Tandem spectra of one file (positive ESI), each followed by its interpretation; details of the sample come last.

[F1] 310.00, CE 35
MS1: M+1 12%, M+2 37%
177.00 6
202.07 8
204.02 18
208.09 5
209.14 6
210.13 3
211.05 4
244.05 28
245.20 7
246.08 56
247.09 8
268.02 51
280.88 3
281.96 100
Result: Reads as inorganic or metal-containing ion. This scan alone may not settle the call. RT = 171 s

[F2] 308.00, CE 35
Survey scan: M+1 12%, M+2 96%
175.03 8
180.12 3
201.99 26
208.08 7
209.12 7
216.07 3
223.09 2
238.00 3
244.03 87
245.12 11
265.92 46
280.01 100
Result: Reads as inorganic or metal-containing ion. This scan alone may not settle the call. RT = 172 s

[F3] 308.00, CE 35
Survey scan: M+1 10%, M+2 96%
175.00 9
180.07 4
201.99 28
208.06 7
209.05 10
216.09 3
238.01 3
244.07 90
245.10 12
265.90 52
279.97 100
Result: Reads as inorganic or metal-containing ion. This scan alone may not settle the call. RT = 173 s

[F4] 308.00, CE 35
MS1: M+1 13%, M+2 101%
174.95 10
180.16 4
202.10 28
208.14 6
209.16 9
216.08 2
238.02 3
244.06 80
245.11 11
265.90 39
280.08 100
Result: Reads as inorganic or metal-containing ion. This scan alone may not settle the call. RT = 175 s

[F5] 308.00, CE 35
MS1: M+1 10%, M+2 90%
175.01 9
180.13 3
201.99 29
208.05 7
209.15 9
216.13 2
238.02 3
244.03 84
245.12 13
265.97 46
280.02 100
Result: Reads as inorganic or metal-containing ion. This scan alone may not settle the call. RT = 176 s

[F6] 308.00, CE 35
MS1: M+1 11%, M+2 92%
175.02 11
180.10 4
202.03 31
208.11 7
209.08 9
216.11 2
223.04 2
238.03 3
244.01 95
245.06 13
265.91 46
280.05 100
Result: Reads as inorganic or metal-containing ion. This scan alone may not settle the call. RT = 178 s

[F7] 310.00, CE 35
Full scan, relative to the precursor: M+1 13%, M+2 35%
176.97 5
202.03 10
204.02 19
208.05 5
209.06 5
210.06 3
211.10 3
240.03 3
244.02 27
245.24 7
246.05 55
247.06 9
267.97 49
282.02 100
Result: Reads as inorganic or metal-containing ion. This scan alone may not settle the call. RT = 178 s

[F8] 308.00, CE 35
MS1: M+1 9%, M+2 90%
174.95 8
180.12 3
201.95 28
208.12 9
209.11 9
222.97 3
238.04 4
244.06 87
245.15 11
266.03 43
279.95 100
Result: Reads as inorganic or metal-containing ion. This scan alone may not settle the call. RT = 179 s

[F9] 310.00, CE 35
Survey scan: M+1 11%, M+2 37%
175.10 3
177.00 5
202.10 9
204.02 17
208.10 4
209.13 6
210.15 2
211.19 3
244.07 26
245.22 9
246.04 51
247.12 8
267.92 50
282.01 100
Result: Reads as inorganic or metal-containing ion. This scan alone may not settle the call. RT = 179 s

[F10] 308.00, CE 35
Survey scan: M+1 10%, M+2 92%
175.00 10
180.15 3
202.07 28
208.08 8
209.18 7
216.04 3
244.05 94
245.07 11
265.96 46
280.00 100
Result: Reads as inorganic or metal-containing ion. This scan alone may not settle the call. RT = 180 s

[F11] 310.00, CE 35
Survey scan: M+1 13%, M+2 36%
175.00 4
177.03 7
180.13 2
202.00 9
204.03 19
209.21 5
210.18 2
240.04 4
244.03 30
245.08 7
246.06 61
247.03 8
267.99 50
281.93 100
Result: Reads as inorganic or metal-containing ion. This scan alone may not settle the call. RT = 181 s

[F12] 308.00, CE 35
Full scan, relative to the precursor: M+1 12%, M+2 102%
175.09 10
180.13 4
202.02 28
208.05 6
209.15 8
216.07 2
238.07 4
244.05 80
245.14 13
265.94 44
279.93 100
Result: Reads as inorganic or metal-containing ion. This scan alone may not settle the call. RT = 182 s

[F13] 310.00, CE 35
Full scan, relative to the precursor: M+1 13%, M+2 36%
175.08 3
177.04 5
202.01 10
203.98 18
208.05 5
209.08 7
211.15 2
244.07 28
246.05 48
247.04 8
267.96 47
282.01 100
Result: Reads as inorganic or metal-containing ion. This scan alone may not settle the call. RT = 182 s

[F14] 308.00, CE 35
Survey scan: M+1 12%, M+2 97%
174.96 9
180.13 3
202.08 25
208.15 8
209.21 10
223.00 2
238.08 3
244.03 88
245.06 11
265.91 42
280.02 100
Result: Reads as inorganic or metal-containing ion. This scan alone may not settle the call. RT = 183 s

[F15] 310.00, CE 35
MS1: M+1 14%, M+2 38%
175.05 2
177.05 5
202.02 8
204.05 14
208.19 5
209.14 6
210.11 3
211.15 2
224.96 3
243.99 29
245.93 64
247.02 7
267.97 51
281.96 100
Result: Reads as inorganic or metal-containing ion. This scan alone may not settle the call. RT = 184 s

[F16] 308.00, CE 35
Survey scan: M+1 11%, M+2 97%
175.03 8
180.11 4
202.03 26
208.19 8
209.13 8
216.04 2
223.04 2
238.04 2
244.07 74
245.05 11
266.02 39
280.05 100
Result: Reads as inorganic or metal-containing ion. This scan alone may not settle the call. RT = 185 s

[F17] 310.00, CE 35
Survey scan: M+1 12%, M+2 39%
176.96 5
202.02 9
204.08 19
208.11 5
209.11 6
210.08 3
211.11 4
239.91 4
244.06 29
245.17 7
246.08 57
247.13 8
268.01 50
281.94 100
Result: Reads as inorganic or metal-containing ion. This scan alone may not settle the call. RT = 185 s

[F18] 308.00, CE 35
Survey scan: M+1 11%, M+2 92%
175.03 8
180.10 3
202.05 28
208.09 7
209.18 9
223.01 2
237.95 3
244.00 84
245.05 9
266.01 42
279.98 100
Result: Reads as inorganic or metal-containing ion. This scan alone may not settle the call. RT = 186 s

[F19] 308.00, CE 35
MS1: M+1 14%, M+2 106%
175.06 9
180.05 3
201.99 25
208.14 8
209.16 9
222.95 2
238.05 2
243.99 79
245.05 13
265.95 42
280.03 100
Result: Reads as inorganic or metal-containing ion. This scan alone may not settle the call. RT = 188 s

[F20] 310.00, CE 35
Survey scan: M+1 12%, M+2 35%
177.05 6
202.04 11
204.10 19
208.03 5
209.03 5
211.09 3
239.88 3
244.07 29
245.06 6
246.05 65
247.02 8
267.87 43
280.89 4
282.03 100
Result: Reads as inorganic or metal-containing ion. This scan alone may not settle the call. RT = 188 s

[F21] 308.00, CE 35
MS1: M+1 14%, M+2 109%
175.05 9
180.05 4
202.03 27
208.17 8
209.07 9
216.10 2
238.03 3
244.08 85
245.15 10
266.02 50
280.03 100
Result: Reads as inorganic or metal-containing ion. This scan alone may not settle the call. RT = 189 s

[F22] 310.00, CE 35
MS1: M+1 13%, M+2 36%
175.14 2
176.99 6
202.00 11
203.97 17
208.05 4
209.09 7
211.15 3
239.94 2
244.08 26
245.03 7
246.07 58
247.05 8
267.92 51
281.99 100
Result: Reads as inorganic or metal-containing ion. This scan alone may not settle the call. RT = 189 s

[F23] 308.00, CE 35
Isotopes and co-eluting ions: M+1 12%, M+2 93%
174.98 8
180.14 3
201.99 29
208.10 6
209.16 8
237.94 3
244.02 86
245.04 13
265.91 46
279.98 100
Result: Reads as inorganic or metal-containing ion. This scan alone may not settle the call. RT = 191 s

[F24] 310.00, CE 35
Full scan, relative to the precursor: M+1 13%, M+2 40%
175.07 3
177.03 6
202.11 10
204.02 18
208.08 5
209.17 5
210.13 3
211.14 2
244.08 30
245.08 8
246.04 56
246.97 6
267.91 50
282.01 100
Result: Reads as inorganic or metal-containing ion. This scan alone may not settle the call. RT = 191 s

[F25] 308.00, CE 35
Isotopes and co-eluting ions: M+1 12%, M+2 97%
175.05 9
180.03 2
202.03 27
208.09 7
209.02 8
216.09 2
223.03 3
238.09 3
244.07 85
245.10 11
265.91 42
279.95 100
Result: Reads as inorganic or metal-containing ion. This scan alone may not settle the call. RT = 192 s

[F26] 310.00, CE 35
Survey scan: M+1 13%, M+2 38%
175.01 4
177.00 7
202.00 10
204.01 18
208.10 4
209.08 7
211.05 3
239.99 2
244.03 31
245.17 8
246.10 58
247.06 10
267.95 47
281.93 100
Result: Reads as inorganic or metal-containing ion. This scan alone may not settle the call. RT = 193 s

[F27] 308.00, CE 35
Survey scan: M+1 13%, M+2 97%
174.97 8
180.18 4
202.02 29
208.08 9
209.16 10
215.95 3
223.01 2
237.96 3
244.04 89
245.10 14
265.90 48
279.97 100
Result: Reads as inorganic or metal-containing ion. RT = 194 s

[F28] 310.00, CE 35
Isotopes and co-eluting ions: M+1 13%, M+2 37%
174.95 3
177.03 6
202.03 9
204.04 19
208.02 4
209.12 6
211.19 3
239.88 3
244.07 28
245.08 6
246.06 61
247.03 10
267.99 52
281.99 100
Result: Reads as inorganic or metal-containing ion. This scan alone may not settle the call. RT = 194 s

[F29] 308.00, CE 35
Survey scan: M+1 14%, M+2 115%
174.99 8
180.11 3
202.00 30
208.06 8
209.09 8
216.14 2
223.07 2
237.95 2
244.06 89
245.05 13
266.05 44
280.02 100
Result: Reads as inorganic or metal-containing ion. This scan alone may not settle the call. RT = 195 s

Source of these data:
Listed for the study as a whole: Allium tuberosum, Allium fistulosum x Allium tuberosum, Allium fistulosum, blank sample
Instrument: LTQ-FT (Thermo Fisher Scientific)
Run details: cultivar: Kinumidori; tissue: leaf; organism: Allium tuberosum
Data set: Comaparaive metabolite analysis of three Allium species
